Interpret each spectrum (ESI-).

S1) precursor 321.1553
> <mz>59.014</mz><i>5</i> [C2H3O2-]
> <mz>71.014</mz><i>6</i> [C3H3O2-]
> <mz>83.050</mz><i>8</i> [C5H7O-]
> <mz>85.066</mz><i>6</i> [C5H9O-]
> <mz>113.061</mz><i>6</i> [C6H9O2-]
> <mz>115.076</mz><i>5</i> [C6H11O2-]
> <mz>141.056</mz><i>6</i> [C7H9O3- loss of C7H16O5]
> <mz>159.066</mz><i>8</i> [C7H11O4- loss of C7H14O4]
> <mz>160.040</mz><i>19</i>
> <mz>191.056</mz><i>12</i> [C7H11O6- loss of C7H14O2]
> <mz>259.155</mz><i>5</i> [C13H23O5- loss of CH2O3]
> <mz>285.134</mz><i>4</i> [C14H21O6- loss of 2 H2O]
> <mz>303.145</mz><i>19</i> [C14H23O7- loss of H2O]
> <mz>321.155</mz><i>100</i> [C14H25O8- precursor]
What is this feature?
C14H25O8-; most likely C14H26O8 as [M-H]-. No structure assigned. CE 27.5.

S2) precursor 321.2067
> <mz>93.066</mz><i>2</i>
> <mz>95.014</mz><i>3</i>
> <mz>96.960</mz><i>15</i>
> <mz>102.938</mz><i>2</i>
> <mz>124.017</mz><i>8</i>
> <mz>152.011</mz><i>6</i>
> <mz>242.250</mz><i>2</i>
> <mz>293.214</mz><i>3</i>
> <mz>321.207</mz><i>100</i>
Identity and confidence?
Composition C19H29O4-; not identified further. CE 27.5.

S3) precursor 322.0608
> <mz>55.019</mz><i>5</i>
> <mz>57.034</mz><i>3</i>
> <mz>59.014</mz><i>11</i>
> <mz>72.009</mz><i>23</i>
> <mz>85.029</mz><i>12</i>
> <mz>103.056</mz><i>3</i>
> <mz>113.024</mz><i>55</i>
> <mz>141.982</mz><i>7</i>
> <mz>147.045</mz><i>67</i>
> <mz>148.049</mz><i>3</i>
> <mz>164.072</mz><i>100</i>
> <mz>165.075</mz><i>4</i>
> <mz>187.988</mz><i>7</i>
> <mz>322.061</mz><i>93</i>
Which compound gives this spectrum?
Fragments with one fitting formula: 113.024 C5H5O3-, 85.029 C4H5O2-, 72.009 C2H2NO2-, 59.014 C2H3O2-, 55.019 C3H3O-. Often a marker: 113.024 (hexuronic acid or hexose fragment); isomers are possible. Formula: undetermined. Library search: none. CE 27.5.

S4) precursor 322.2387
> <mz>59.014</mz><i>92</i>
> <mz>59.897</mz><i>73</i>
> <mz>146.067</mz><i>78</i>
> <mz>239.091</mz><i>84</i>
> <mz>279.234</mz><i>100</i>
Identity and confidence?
Tentative composition C19H32NO3-. CE 27.5.

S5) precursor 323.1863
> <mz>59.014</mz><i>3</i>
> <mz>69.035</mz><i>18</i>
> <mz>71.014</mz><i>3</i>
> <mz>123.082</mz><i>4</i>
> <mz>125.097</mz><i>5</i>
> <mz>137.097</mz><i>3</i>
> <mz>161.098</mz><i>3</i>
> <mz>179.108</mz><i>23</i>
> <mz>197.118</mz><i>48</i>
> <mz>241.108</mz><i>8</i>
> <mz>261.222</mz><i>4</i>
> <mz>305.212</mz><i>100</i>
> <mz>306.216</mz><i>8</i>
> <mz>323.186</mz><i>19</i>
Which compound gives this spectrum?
Composition C18H27O5-; not identified further. CE 27.5.

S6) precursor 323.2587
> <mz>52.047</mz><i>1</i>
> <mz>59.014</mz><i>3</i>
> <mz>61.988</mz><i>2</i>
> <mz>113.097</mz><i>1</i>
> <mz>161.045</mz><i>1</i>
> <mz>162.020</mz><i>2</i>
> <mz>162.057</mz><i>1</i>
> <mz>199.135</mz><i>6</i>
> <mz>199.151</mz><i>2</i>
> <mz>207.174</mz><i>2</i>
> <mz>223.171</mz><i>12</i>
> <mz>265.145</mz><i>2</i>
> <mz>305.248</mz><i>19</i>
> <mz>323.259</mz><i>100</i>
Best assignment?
Neutral losses: H2O to 305.248. Fragments with one fitting formula: 59.014 C2H3O2-. Formula: undetermined. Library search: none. CE 27.5.

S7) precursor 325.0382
> <mz>59.014</mz><i>4</i> [C2H3O2-]
> <mz>119.050</mz><i>16</i> [C8H7O-]
> <mz>120.997</mz><i>41</i> [C3H5O3S-]
> <mz>133.029</mz><i>18</i> [C8H5O2- loss of C6H8O5S]
> <mz>133.066</mz><i>23</i> [C9H9O- loss of C5H4O6S]
> <mz>149.007</mz><i>7</i> [C8H5OS- loss of C6H8O6]
> <mz>149.043</mz><i>100</i> [C9H9S- loss of C5H4O7]
> <mz>159.045</mz><i>19</i> [C10H7O2- loss of C4H6O5S]
> <mz>163.040</mz><i>7</i> [C9H7O3- loss of C5H6O4S]
> <mz>193.033</mz><i>60</i> [C10H9O2S- loss of C4H4O5]
> <mz>221.046</mz><i>36</i> [C11H9O5- loss of C3H4O2S]
> <mz>237.023</mz><i>31</i> [C11H9O4S- loss of C3H4O3]
> <mz>289.071</mz><i>5</i>
> <mz>325.038</mz><i>13</i> [C14H13O7S- precursor]
What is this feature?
Tentative composition C14H13O7S-. CE 27.5.

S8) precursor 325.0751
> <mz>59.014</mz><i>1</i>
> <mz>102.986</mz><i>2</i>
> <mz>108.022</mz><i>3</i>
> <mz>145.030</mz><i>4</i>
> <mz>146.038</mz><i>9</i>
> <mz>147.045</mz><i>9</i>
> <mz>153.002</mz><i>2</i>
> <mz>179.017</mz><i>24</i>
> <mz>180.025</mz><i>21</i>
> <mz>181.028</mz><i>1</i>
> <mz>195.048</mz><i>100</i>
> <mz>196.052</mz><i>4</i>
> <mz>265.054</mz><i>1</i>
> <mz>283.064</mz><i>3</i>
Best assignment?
Neutral losses: C6H10O4 to 179.017. Tentative formulas, best first: C15H17O6S-, score 0.66. If right, neutral C15H18O6S, [M-H]-. Assuming C15H17O6S-: fragments: 195.048 C10H11O2S-, 179.017 C9H7O2S-, 147.045 C9H7O2-, 145.030 C9H5O2-. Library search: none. CE 27.5.

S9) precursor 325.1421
> <mz>78.959</mz><i>69</i> [O3P-]
> <mz>96.970</mz><i>5</i> [H2O4P-]
> <mz>101.061</mz><i>2</i>
> <mz>115.077</mz><i>1</i>
> <mz>141.092</mz><i>1</i>
> <mz>150.980</mz><i>2</i>
> <mz>152.996</mz><i>100</i> [C3H6O5P- loss of C10H20O2]
> <mz>171.007</mz><i>3</i>
> <mz>171.139</mz><i>6</i> [C10H19O2- loss of C3H7O5P]
> <mz>223.134</mz><i>2</i>
> <mz>227.128</mz><i>2</i>
> <mz>289.180</mz><i>2</i>
> <mz>307.191</mz><i>3</i>
> <mz>325.142</mz><i>15</i> [C13H26O7P- precursor]
Which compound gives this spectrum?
A weak lead: LPA 10:0, C13H27O7P, [M-H]-. CE 27.5.

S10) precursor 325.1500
> <mz>59.014</mz><i>100</i> [C2H3O2-]
> <mz>61.988</mz><i>1</i>
> <mz>71.014</mz><i>3</i>
> <mz>73.029</mz><i>1</i>
> <mz>85.030</mz><i>2</i>
> <mz>89.025</mz><i>1</i>
> <mz>101.025</mz><i>4</i> [C4H5O3-]
> <mz>113.025</mz><i>2</i>
> <mz>134.047</mz><i>40</i>
> <mz>161.046</mz><i>4</i>
> <mz>164.072</mz><i>1</i>
> <mz>265.129</mz><i>9</i> [C11H21O7- loss of C2H4O2]
> <mz>266.089</mz><i>2</i>
Annotation?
C13H25O9-; most likely C11H22O7 as [M+CH3COO]-. No structure assigned. CE 27.5.

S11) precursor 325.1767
> <mz>59.014</mz><i>9</i> [C2H3O2-]
> <mz>73.029</mz><i>9</i> [C3H5O2-]
> <mz>84.082</mz><i>2</i>
> <mz>112.040</mz><i>60</i> [C5H6NO2-]
> <mz>113.024</mz><i>2</i>
> <mz>116.072</mz><i>25</i> [C5H10NO2-]
> <mz>124.113</mz><i>2</i>
> <mz>130.051</mz><i>23</i> [C5H8NO3- loss of C11H17NO2]
> <mz>130.087</mz><i>100</i> [C6H12NO2- loss of C10H13NO3]
> <mz>237.198</mz><i>6</i> [C14H25N2O- loss of C2O4]
> <mz>263.177</mz><i>4</i>
> <mz>281.187</mz><i>40</i> [C15H25N2O3- loss of CO2]
> <mz>282.191</mz><i>3</i>
> <mz>325.177</mz><i>54</i> [C16H25N2O5- precursor]
What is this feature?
Tentative composition C16H25N2O5-. CE 27.5.

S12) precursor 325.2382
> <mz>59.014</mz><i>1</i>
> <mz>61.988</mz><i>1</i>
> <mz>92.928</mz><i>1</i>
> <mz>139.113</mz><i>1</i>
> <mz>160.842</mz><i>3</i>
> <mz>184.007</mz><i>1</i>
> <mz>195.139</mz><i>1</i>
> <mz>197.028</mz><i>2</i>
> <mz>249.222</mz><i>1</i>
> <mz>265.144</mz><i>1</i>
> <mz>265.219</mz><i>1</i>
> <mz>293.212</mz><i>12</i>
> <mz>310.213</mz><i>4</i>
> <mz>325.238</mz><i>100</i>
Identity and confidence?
Composition C19H33O4-; not identified further. CE 27.5.

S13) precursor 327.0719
> <mz>59.014</mz><i>47</i> [C2H3O2-]
> <mz>71.014</mz><i>13</i> [C3H3O2-]
> <mz>71.050</mz><i>13</i> [C4H7O-]
> <mz>73.029</mz><i>55</i> [C3H5O2-]
> <mz>97.066</mz><i>11</i> [C6H9O-]
> <mz>101.024</mz><i>19</i> [C4H5O3-]
> <mz>133.102</mz><i>9</i> [C10H13- loss of C4H2O9]
> <mz>141.019</mz><i>12</i> [C6H5O4- loss of C8H10O5]
> <mz>151.113</mz><i>100</i>
> <mz>179.071</mz><i>19</i> [C10H11O3- loss of C4H4O6]
> <mz>195.103</mz><i>93</i> [C11H15O3- loss of C3O6]
> <mz>239.092</mz><i>19</i> [C12H15O5- loss of C2O4]
> <mz>283.082</mz><i>9</i> [C13H15O7- loss of CO2]
> <mz>327.073</mz><i>18</i> [C14H15O9- precursor]
Best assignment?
C14H15O9-; most likely C14H16O9 as [M-H]-. No structure assigned. CE 27.5.

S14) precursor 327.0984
> <mz>69.067</mz><i>4</i>
> <mz>72.045</mz><i>2</i>
> <mz>155.074</mz><i>4</i>
> <mz>156.082</mz><i>9</i> [C11H10N- loss of C6H5NO5]
> <mz>166.066</mz><i>6</i> [C12H8N- loss of C5H7NO5]
> <mz>170.097</mz><i>35</i> [C12H12N- loss of C5H3NO5]
> <mz>182.085</mz><i>6</i>
> <mz>183.093</mz><i>21</i> [C12H11N2- loss of C5H4O5]
> <mz>196.076</mz><i>2</i>
> <mz>196.113</mz><i>2</i>
> <mz>239.119</mz><i>33</i> [C15H15N2O- loss of C2O4]
> <mz>283.109</mz><i>100</i> [C16H15N2O3- loss of CO2]
> <mz>284.113</mz><i>7</i>
> <mz>327.098</mz><i>16</i> [C17H15N2O5- precursor]
What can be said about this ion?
Tentative composition C17H15N2O5-. CE 27.5.

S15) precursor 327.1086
> <mz>59.014</mz><i>1</i>
> <mz>106.042</mz><i>7</i>
> <mz>111.045</mz><i>2</i>
> <mz>119.050</mz><i>2</i>
> <mz>121.030</mz><i>2</i>
> <mz>121.066</mz><i>92</i> [C8H9O-]
> <mz>122.069</mz><i>3</i>
> <mz>129.020</mz><i>2</i>
> <mz>147.045</mz><i>9</i> [C9H7O2- loss of C6H12O6]
> <mz>164.048</mz><i>1</i>
> <mz>165.056</mz><i>100</i> [C9H9O3- loss of C6H10O5]
> <mz>166.059</mz><i>5</i>
> <mz>174.113</mz><i>3</i>
> <mz>327.109</mz><i>9</i> [C15H19O8- precursor]
Which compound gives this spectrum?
[M-H]- of C15H20O8; a weak lead is Dihydromelilotoside, O=C(O)CCc1ccccc1OC1OC(CO)C(O)C(O)C1O or something close to it. Class: Organooxygen compounds. CE 27.5.
Ranked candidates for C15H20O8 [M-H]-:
  Dihydromelilotoside, O=C(O)CCc1ccccc1OC1OC(CO)C(O)C(O)C1O: 0.59
  not listed: 0.41

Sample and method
Source given for the study: Stemona japonica
Mass spectrometer: Q Exactive
Title: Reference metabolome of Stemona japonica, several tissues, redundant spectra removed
